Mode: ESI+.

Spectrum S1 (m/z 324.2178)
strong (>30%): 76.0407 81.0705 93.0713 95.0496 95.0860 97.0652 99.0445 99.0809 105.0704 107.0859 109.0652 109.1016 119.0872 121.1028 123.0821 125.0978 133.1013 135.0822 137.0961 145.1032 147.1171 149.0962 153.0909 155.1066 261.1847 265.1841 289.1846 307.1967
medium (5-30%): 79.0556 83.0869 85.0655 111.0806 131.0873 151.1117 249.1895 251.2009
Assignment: Ion formula probably C18H30NO4+. This scan alone may not settle the call. Retention time: 249 s.
Peak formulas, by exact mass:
  m/z 261.1847 C17H25O2+ (loss of CH5NO2)
  m/z 251.2009 C16H27O2+ (loss of C2H3NO2)
  m/z 155.1066 C9H15O2+ (loss of C9H15NO2)
  m/z 153.0909 C9H13O2+ (loss of C9H17NO2)
  m/z 151.1117 C10H15O+ (loss of C8H15NO3)
  m/z 149.0962 C10H13O+ (loss of C8H17NO3)
  m/z 147.1171 C11H15+ (loss of C7H15NO4)
  m/z 137.0961 C9H13O+ (loss of C9H17NO3)
  m/z 111.0806 C7H11O+
  m/z 109.1016 C8H13+
  m/z 109.0652 C7H9O+
  m/z 107.0859 C8H11+
  m/z 105.0704 C8H9+
  m/z 99.0809 C6H11O+
  m/z 99.0445 C5H7O2+
  m/z 97.0652 C6H9O+
  m/z 95.0860 C7H11+
  m/z 95.0496 C6H7O+
  m/z 85.0655 C5H9O+
  m/z 81.0705 C6H9+

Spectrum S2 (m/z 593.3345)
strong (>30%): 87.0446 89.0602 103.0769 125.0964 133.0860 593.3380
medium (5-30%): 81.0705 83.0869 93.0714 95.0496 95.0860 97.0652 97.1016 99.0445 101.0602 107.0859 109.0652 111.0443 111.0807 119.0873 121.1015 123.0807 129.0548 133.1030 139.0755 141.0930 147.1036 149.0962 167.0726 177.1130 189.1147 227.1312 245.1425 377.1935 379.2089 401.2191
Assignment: Small ions: 149.0962 C10H13O+, 129.0548 C6H9O3+, 125.0964 C8H13O+, 121.1015 C9H13+, 111.0807 C7H11O+, 111.0443 C6H7O2+, 109.0652 C7H9O+, 107.0859 C8H11+, 101.0602 C5H9O2+, 99.0445 C5H7O2+, 97.1016 C7H13+, 97.0652 C6H9O+, 95.0860 C7H11+, 95.0496 C6H7O+, 89.0602 C4H9O2+, 87.0446 C4H7O2+, 81.0705 C6H9+. Retention time: 250 s.

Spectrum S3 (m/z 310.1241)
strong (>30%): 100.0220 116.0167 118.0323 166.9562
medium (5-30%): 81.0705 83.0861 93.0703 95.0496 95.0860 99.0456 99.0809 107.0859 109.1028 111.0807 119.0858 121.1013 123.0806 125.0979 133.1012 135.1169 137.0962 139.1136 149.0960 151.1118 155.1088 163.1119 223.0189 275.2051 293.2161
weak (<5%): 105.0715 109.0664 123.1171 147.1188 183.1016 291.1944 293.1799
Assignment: Small ions: 163.1119 C11H15O+, 137.0962 C9H13O+, 121.1013 C9H13+, 119.0858 C9H11+, 111.0807 C7H11O+, 107.0859 C8H11+, 99.0809 C6H11O+, 95.0860 C7H11+, 95.0496 C6H7O+, 93.0703 C7H9+, 83.0861 C6H11+, 81.0705 C6H9+. Retention time: 251 s.

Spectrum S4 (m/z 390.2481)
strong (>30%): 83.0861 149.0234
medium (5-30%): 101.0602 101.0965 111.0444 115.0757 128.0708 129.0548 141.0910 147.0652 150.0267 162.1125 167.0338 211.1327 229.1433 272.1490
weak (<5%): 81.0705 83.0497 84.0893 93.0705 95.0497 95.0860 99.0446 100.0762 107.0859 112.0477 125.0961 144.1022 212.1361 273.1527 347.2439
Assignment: Small ions: 162.1125 C7H16NO3+, 141.0910 C8H13O2+, 129.0548 C6H9O3+, 128.0708 C6H10NO2+, 115.0757 C6H11O2+, 111.0444 C6H7O2+, 101.0965 C6H13O+, 101.0602 C5H9O2+, 83.0861 C6H11+. Retention time: 247 s.

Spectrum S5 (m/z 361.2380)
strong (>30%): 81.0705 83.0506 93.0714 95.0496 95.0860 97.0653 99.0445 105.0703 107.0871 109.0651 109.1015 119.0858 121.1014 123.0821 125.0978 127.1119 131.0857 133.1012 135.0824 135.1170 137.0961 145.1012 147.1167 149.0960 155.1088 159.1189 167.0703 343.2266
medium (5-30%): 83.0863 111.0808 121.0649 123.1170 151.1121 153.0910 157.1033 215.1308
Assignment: C22H33O4+; most likely C22H32O4 as [M+H]+. No structure assigned. This scan alone may not settle the call. Retention time: 249 s.
Peak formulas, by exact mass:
  m/z 343.2266 C22H31O3+ (loss of H2O)
  m/z 167.0703 C9H11O3+ (loss of C13H22O)
  m/z 153.0910 C9H13O2+
  m/z 151.1121 C10H15O+
  m/z 149.0960 C10H13O+
  m/z 147.1167 C11H15+
  m/z 145.1012 C11H13+
  m/z 137.0961 C9H13O+
  m/z 135.1170 C10H15+
  m/z 131.0857 C10H11+
  m/z 127.1119 C8H15O+
  m/z 123.1170 C9H15+
  m/z 121.1014 C9H13+
  m/z 121.0649 C8H9O+
  m/z 119.0858 C9H11+
  m/z 111.0808 C7H11O+
  m/z 109.1015 C8H13+
  m/z 109.0651 C7H9O+
  m/z 105.0703 C8H9+
  m/z 99.0445 C5H7O2+
  m/z 97.0653 C6H9O+
  m/z 95.0860 C7H11+
  m/z 95.0496 C6H7O+
  m/z 83.0863 C6H11+
  m/z 81.0705 C6H9+

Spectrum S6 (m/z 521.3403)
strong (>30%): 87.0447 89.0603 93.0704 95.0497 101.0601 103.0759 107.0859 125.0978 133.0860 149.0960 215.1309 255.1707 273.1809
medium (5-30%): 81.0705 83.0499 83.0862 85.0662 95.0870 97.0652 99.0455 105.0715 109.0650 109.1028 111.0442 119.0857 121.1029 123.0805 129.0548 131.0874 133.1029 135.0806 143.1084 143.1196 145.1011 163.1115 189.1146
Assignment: Small ions: 149.0960 C10H13O+, 145.1011 C11H13+, 129.0548 C6H9O3+, 119.0857 C9H11+, 111.0442 C6H7O2+, 109.0650 C7H9O+, 107.0859 C8H11+, 103.0759 C5H11O2+, 101.0601 C5H9O2+, 97.0652 C6H9O+, 95.0497 C6H7O+, 93.0704 C7H9+, 89.0603 C4H9O2+, 87.0447 C4H7O2+, 83.0862 C6H11+, 83.0499 C5H7O+, 81.0705 C6H9+. Retention time: 249 s.

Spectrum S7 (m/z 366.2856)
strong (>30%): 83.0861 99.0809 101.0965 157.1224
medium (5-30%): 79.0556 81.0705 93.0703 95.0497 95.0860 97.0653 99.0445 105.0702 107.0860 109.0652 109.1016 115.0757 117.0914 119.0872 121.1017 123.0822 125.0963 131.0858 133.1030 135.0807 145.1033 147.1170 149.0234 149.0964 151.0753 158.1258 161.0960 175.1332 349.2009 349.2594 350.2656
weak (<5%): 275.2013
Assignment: C18H40NO6+; most likely C18H36O6 as [M+NH4]+. No structure assigned. Retention time: 250 s.
Peak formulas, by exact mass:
  m/z 349.2594 C18H37O6+ (loss of NH3)
  m/z 175.1332 C9H19O3+ (loss of C9H21NO3)
  m/z 161.0960 C11H13O+
  m/z 157.1224 C9H17O2+
  m/z 151.0753 C9H11O2+
  m/z 149.0964 C10H13O+
  m/z 147.1170 C11H15+
  m/z 131.0858 C10H11+
  m/z 125.0963 C8H13O+
  m/z 121.1017 C9H13+
  m/z 117.0914 C6H13O2+
  m/z 115.0757 C6H11O2+
  m/z 109.1016 C8H13+
  m/z 109.0652 C7H9O+
  m/z 107.0860 C8H11+
  m/z 105.0702 C8H9+
  m/z 101.0965 C6H13O+
  m/z 99.0809 C6H11O+
  m/z 99.0445 C5H7O2+
  m/z 97.0653 C6H9O+
  m/z 95.0860 C7H11+
  m/z 95.0497 C6H7O+
  m/z 93.0703 C7H9+
  m/z 83.0861 C6H11+
  m/z 81.0705 C6H9+
Possible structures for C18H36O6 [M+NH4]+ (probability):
  CC1COC(C)COC(C)COC(C)COC(C)COC(C)CO1, p=0.07
  1,5,9,13,17,21-hexaoxacyclotetracosane, C1COCCCOCCCOCCCOCCCOCCCOC1, p=0.04
  C=CCOCC(C)OCC(C)OCC(C)OCC(C)OCC(C)O, p=0.04
  something else, p=0.85

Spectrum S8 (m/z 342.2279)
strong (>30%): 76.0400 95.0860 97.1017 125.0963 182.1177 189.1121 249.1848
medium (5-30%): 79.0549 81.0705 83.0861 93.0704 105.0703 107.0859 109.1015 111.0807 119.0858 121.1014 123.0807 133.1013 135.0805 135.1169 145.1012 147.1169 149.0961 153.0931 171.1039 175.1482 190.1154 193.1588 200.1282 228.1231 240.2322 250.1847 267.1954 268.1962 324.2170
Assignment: A weak lead: FA 16:2;O2 amide of glycine, C18H31NO5, [M+H]+. Retention time: 246 s.
Peak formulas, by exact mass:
  m/z 324.2170 C18H30NO4+ (loss of H2O)
  m/z 267.1954 C16H27O3+ (loss of C2H5NO2)
  m/z 249.1848 C16H25O2+ (loss of C2H7NO3)
  m/z 240.2322 C15H30NO+ (loss of C3H2O4)
  m/z 228.1231 C11H18NO4+ (loss of C7H14O)
  m/z 200.1282 C10H18NO3+ (loss of C8H14O2)
  m/z 193.1588 C13H21O+ (loss of C5H11NO4)
  m/z 189.1121 C9H17O4+ (loss of C9H15NO)
  m/z 182.1177 C10H16NO2+ (loss of C8H16O3)
  m/z 175.1482 C13H19+ (loss of C5H13NO5)
  m/z 171.1039 C12H13N+•
  m/z 149.0961 C10H13O+ (loss of C8H19NO4)
  m/z 147.1169 C11H15+ (loss of C7H17NO5)
  m/z 145.1012 C11H13+ (loss of C7H19NO5)
  m/z 135.1169 C10H15+
  m/z 125.0963 C8H13O+
  m/z 121.1014 C9H13+
  m/z 119.0858 C9H11+
  m/z 111.0807 C7H11O+
  m/z 109.1015 C8H13+
  m/z 107.0859 C8H11+
  m/z 105.0703 C8H9+
  m/z 97.1017 C7H13+
  m/z 95.0860 C7H11+
  m/z 93.0704 C7H9+
  m/z 83.0861 C6H11+
  m/z 81.0705 C6H9+
  m/z 79.0549 C6H7+
  m/z 76.0400 C2H6NO2+

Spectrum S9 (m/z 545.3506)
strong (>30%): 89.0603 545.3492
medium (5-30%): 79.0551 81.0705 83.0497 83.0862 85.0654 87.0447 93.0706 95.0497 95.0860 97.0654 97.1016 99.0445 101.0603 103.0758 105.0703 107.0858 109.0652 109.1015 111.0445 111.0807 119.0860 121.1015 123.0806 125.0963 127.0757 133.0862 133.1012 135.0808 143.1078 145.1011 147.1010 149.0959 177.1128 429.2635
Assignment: Small ions: 145.1011 C11H13+, 127.0757 C7H11O2+, 125.0963 C8H13O+, 121.1015 C9H13+, 119.0860 C9H11+, 111.0807 C7H11O+, 111.0445 C6H7O2+, 109.1015 C8H13+, 109.0652 C7H9O+, 107.0858 C8H11+, 105.0703 C8H9+, 103.0758 C5H11O2+, 101.0603 C5H9O2+, 99.0445 C5H7O2+, 97.1016 C7H13+, 97.0654 C6H9O+, 95.0860 C7H11+, 95.0497 C6H7O+, 93.0706 C7H9+, 89.0603 C4H9O2+, 87.0447 C4H7O2+, 85.0654 C5H9O+, 83.0862 C6H11+, 83.0497 C5H7O+, 81.0705 C6H9+. Retention time: 247 s.

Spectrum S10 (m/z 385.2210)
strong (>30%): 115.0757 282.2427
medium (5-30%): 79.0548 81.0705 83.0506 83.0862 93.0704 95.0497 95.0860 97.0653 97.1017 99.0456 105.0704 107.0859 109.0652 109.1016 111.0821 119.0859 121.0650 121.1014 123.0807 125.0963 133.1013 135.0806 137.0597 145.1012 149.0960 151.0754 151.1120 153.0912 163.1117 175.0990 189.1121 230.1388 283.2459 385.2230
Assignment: Ion formula probably C20H33O7+. This ion alone may not settle the call. Retention time: 250 s.
Peak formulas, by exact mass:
  m/z 385.2230 C20H33O7+ precursor
  m/z 189.1121 C9H17O4+ (loss of C11H16O3)
  m/z 163.1117 C11H15O+
  m/z 153.0912 C9H13O2+
  m/z 151.1120 C10H15O+
  m/z 151.0754 C9H11O2+
  m/z 149.0960 C10H13O+
  m/z 145.1012 C11H13+
  m/z 137.0597 C8H9O2+
  m/z 125.0963 C8H13O+
  m/z 121.1014 C9H13+
  m/z 121.0650 C8H9O+
  m/z 119.0859 C9H11+
  m/z 115.0757 C6H11O2+
  m/z 109.1016 C8H13+
  m/z 109.0652 C7H9O+
  m/z 107.0859 C8H11+
  m/z 105.0704 C8H9+
  m/z 97.1017 C7H13+
  m/z 97.0653 C6H9O+
  m/z 95.0860 C7H11+
  m/z 95.0497 C6H7O+
  m/z 93.0704 C7H9+
  m/z 83.0862 C6H11+
  m/z 81.0705 C6H9+
  m/z 79.0548 C6H7+

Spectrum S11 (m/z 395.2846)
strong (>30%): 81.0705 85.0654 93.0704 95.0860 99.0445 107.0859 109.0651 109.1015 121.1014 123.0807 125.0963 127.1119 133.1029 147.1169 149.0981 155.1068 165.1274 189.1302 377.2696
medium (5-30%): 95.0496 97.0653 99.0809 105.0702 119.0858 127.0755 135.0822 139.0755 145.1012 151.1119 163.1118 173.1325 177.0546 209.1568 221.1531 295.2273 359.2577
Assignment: Small ions: 173.1325 C13H17+, 165.1274 C11H17O+, 163.1118 C11H15O+, 155.1068 C9H15O2+, 151.1119 C10H15O+, 147.1169 C11H15+, 145.1012 C11H13+, 127.1119 C8H15O+, 127.0755 C7H11O2+, 125.0963 C8H13O+, 121.1014 C9H13+, 119.0858 C9H11+, 109.1015 C8H13+, 109.0651 C7H9O+, 107.0859 C8H11+, 105.0702 C8H9+, 99.0809 C6H11O+, 99.0445 C5H7O2+, 97.0653 C6H9O+, 95.0860 C7H11+, 95.0496 C6H7O+, 93.0704 C7H9+, 85.0654 C5H9O+, 81.0705 C6H9+. Retention time: 247 s.

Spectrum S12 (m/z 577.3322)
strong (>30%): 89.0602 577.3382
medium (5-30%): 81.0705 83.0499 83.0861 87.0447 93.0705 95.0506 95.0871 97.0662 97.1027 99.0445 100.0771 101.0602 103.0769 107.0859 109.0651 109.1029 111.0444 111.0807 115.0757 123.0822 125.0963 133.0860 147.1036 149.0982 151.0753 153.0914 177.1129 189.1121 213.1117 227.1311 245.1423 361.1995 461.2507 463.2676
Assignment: Small ions: 153.0914 C9H13O2+, 125.0963 C8H13O+, 115.0757 C6H11O2+, 111.0807 C7H11O+, 111.0444 C6H7O2+, 109.0651 C7H9O+, 107.0859 C8H11+, 101.0602 C5H9O2+, 99.0445 C5H7O2+, 93.0705 C7H9+, 89.0602 C4H9O2+, 87.0447 C4H7O2+, 83.0861 C6H11+, 83.0499 C5H7O+, 81.0705 C6H9+. Retention time: 248 s.

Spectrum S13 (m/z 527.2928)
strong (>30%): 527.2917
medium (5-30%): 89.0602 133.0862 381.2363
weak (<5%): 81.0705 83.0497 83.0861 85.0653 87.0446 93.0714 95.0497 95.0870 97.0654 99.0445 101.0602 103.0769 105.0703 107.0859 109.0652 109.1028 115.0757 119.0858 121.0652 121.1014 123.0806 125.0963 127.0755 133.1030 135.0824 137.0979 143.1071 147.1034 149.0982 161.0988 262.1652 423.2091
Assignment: Mass differences fit C6H10O4 to 381.2363. Small ions: 143.1071 C8H15O2+, 127.0755 C7H11O2+, 125.0963 C8H13O+, 121.1014 C9H13+, 121.0652 C8H9O+, 119.0858 C9H11+, 115.0757 C6H11O2+, 109.0652 C7H9O+, 107.0859 C8H11+, 105.0703 C8H9+, 101.0602 C5H9O2+, 99.0445 C5H7O2+, 97.0654 C6H9O+, 95.0497 C6H7O+, 89.0602 C4H9O2+, 87.0446 C4H7O2+, 85.0653 C5H9O+, 83.0861 C6H11+, 83.0497 C5H7O+, 81.0705 C6H9+. Retention time: 252 s.

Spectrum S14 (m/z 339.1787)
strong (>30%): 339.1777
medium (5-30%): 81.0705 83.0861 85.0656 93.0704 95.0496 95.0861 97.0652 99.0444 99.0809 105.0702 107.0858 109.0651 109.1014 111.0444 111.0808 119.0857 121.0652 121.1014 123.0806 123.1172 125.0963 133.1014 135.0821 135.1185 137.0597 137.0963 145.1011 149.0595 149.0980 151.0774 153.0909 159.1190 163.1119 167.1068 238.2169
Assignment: Ion formula probably C16H28NaO6+. This ion alone may not settle the call. Retention time: 251 s.
Peak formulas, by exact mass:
  m/z 339.1777 C16H28NaO6+ precursor
  m/z 167.1068 C10H15O2+ (loss of C6H13NaO4)
  m/z 163.1119 C11H15O+ (loss of C5H13NaO5)
  m/z 153.0909 C9H13O2+ (loss of C7H15NaO4)
  m/z 149.0595 C9H9O2+ (loss of C7H19NaO4)
  m/z 145.1011 C11H13+ (loss of C5H15NaO6)
  m/z 137.0963 C9H13O+
  m/z 137.0597 C8H9O2+
  m/z 125.0963 C8H13O+
  m/z 123.1172 C9H15+
  m/z 121.1014 C9H13+
  m/z 121.0652 C8H9O+
  m/z 119.0857 C9H11+
  m/z 111.0808 C7H11O+
  m/z 111.0444 C6H7O2+
  m/z 109.1014 C8H13+
  m/z 109.0651 C7H9O+
  m/z 107.0858 C8H11+
  m/z 105.0702 C8H9+
  m/z 99.0809 C6H11O+
  m/z 99.0444 C5H7O2+
  m/z 97.0652 C6H9O+
  m/z 95.0861 C7H11+
  m/z 95.0496 C6H7O+
  m/z 93.0704 C7H9+
  m/z 85.0656 C5H9O+
  m/z 83.0861 C6H11+
  m/z 81.0705 C6H9+

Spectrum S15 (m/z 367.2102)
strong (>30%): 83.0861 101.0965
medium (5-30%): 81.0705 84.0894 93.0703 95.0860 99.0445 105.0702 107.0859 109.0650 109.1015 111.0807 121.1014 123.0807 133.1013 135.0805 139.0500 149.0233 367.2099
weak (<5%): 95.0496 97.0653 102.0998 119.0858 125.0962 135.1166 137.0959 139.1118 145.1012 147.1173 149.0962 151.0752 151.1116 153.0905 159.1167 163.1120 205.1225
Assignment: C20H31O6+; most likely C20H30O6 as [M+H]+. No structure assigned. Retention time: 246 s.
Peak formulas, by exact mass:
  m/z 367.2099 C20H31O6+ precursor
  m/z 151.0752 C9H11O2+
  m/z 149.0962 C10H13O+
  m/z 149.0233 C8H5O3+
  m/z 147.1173 C11H15+
  m/z 145.1012 C11H13+
  m/z 125.0962 C8H13O+
  m/z 121.1014 C9H13+
  m/z 119.0858 C9H11+
  m/z 111.0807 C7H11O+
  m/z 109.1015 C8H13+
  m/z 109.0650 C7H9O+
  m/z 107.0859 C8H11+
  m/z 105.0702 C8H9+
  m/z 101.0965 C6H13O+
  m/z 99.0445 C5H7O2+
  m/z 97.0653 C6H9O+
  m/z 95.0860 C7H11+
  m/z 93.0703 C7H9+
  m/z 83.0861 C6H11+
  m/z 81.0705 C6H9+
Possible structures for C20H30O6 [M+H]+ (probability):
  bis(6-hydroxyhexyl) benzene-1,3-dicarboxylate, O=C(OCCCCCCO)c1cccc(C(=O)OCCCCCCO)c1, p=0.13
  bis(6-hydroxyhexyl) benzene-1,4-dicarboxylate, O=C(OCCCCCCO)c1ccc(C(=O)OCCCCCCO)cc1, p=0.07
  something else, p=0.80

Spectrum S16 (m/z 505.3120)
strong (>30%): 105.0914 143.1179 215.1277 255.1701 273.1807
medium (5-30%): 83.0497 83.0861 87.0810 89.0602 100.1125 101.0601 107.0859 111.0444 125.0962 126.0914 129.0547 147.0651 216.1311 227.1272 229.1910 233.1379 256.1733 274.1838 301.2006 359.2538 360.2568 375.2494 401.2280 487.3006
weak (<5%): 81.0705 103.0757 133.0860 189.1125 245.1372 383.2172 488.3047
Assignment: C24H45N2O9+; most likely C24H44N2O9 as [M+H]+. No structure assigned. Retention time: 251 s.
Peak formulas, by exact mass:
  m/z 487.3006 C24H43N2O8+ (loss of H2O)
  m/z 401.2280 C19H33N2O7+ (loss of C5H12O2)
  m/z 375.2494 C18H35N2O6+ (loss of C6H10O3)
  m/z 359.2538 C18H35N2O5+ (loss of C6H10O4)
  m/z 301.2006 C16H29O5+
  m/z 273.1807 C13H25N2O4+
  m/z 255.1701 C13H23N2O3+
  m/z 233.1379 C11H21O5+
  m/z 229.1910 C12H25N2O2+
  m/z 227.1272 C12H19O4+
  m/z 215.1277 C11H19O4+
  m/z 147.0651 C6H11O4+
  m/z 143.1179 C7H15N2O+
  m/z 129.0547 C6H9O3+
  m/z 126.0914 C7H12NO+
  m/z 125.0962 C8H13O+
  m/z 111.0444 C6H7O2+
  m/z 107.0859 C8H11+
  m/z 105.0914 C5H13O2+
  m/z 103.0757 C5H11O2+
  m/z 101.0601 C5H9O2+
  m/z 100.1125 C6H14N+
  m/z 89.0602 C4H9O2+
  m/z 87.0810 C5H11O+
  m/z 83.0861 C6H11+
  m/z 83.0497 C5H7O+
  m/z 81.0705 C6H9+

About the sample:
Source given for the study: environmental samples
Instrument: Q Exactive
Study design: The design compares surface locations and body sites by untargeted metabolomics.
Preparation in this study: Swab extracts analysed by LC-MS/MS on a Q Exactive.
This injection: material: car surface swab; area: top
Study: MS Human habitat Group 3
MassIVE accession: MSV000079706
